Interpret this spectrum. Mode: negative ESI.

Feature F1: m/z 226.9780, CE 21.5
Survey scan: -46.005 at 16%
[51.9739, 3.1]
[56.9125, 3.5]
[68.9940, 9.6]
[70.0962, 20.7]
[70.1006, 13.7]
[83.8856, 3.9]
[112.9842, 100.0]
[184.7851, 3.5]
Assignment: Likely inorganic or metal-containing ion. A better scan would help confirm this. (p = 0.78). Retention time: 15.8 min.

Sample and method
Source: Solanum lycopersicum
Mass spectrometer: Thermo Q Exactive Plus Orbitrap
Study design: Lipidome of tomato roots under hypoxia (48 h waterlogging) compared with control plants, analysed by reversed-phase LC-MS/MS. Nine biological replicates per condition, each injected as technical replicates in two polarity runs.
Strain: Moneymaker
Extract: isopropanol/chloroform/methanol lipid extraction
Treatment: control (no waterlogging)
Material: roots
Method: C30 reversed phase, negative mode
Project: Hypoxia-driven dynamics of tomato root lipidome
